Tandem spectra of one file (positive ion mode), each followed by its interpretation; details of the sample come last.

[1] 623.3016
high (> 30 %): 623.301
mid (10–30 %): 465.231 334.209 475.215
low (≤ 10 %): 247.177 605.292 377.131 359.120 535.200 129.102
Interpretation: Neutral losses: H2O to 605.292. Small ions: 129.102 C6H13N2O+. Ranked ion formulas (unconfirmed): C26H44N6NaO10+, score 0.18. Retention 38 s.

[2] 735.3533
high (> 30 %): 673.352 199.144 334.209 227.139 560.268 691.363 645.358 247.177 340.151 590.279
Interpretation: Neutral losses: CO2 to 691.363. Retention 41 s.

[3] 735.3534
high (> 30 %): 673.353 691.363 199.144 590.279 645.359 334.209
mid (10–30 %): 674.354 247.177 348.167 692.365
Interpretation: Neutral losses: CO2 to 691.363. Retention 68 s.

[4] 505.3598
high (> 30 %): 233.150 [C10H21N2O4+] 228.196 [C13H26NO2+]
mid (10–30 %): 256.191 [C14H26NO3+] 470.323 [C24H44N3O6+] 215.139 [C10H19N2O3+] 187.144 [C9H19N2O2+]
low (≤ 10 %): 132.102 [C6H14NO2+] 234.154 229.200 424.317 [C23H42N3O4+]
Interpretation: Best ion formula, uncertain: C24H49N4O7+. Another ion of the same compound would help confirm this. Retention 328 s.

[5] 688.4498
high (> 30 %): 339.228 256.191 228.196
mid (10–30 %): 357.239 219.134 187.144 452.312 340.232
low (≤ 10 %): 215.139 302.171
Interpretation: No annotation. Retention 347 s.

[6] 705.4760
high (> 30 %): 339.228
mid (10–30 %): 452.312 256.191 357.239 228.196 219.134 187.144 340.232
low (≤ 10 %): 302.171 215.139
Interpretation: Not annotated. Retention 347 s.

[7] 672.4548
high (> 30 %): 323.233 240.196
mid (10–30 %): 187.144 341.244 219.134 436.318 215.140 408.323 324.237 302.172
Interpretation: Unknown. Retention 382 s.

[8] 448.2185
high (> 30 %): 155.071 [C8H11O3+]
mid (10–30 %): 259.118 [C12H19O6+] 173.081 [C8H13O4+]
low (≤ 10 %): 241.107 [C12H17O5+] 123.081 [C8H11O+] 156.074 345.155 [C16H25O8+] 113.060 [C6H9O2+]
Interpretation: [M+NH4]+ of C20H30O10; best candidate, uncertain: CC1CC(=O)OC(C)CC(=O)OC(C)CC(=O)OC(C)CC(=O)OC(C)CC(=O)O1. Retention 386 s.
Chance of each structure for C20H30O10 [M+NH4]+: CC1CC(=O)OC(C)CC(=O)OC(C)CC(=O)OC(C)CC(=O)OC(C)CC(=O)O1 (0.63); CCC1OC(=O)C(CC)OC(=O)C(CC)OC(=O)C(CC)OC(=O)C(CC)OC1=O (0.03); something else (0.34)

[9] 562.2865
high (> 30 %): 155.071 [C8H11O3+]
mid (10–30 %): 562.287 [C26H44NO12+ precursor] 123.081 [C8H11O+] 241.108 [C12H17O5+] 259.118 [C12H19O6+]
low (≤ 10 %): 113.060 [C6H9O2+] 169.086 [C9H13O3+] 173.081 [C8H13O4+] 101.060 [C5H9O2+] 156.074
Interpretation: Best ion formula, uncertain: C26H44NO12+. Retention 405 s.

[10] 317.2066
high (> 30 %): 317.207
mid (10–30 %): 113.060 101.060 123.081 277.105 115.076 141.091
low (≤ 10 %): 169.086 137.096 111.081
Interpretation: Small ions: 141.091 C8H13O2+, 137.096 C9H13O+, 123.081 C8H11O+, 115.076 C6H11O2+, 113.060 C6H9O2+, 111.081 C7H11O+, 101.060 C5H9O2+. Ranked ion formulas (unconfirmed): C15H29N2O5+, score 0.31. Retention 435 s.

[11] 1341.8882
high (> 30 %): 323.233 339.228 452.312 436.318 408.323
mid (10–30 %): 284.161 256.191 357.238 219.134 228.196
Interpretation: No annotation. Retention 464 s.

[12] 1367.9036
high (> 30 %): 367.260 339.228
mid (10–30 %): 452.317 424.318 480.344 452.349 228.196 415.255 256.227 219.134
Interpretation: Not annotated. Retention 496 s.

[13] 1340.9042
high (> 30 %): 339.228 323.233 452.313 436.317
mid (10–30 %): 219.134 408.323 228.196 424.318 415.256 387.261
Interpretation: No annotation. Retention 503 s.

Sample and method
Organism: Collimonas sp. OK412
Mass spectrometer: Q Exactive
Study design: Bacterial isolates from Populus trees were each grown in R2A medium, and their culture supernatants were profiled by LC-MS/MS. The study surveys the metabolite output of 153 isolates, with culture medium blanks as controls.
Extract: methanol-water (1:1)
Material: culture supernatant
Strain: Collimonas sp. OK412
Medium: R2A
Method: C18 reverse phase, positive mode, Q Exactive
Project: Populus trees 153 microbial isolates
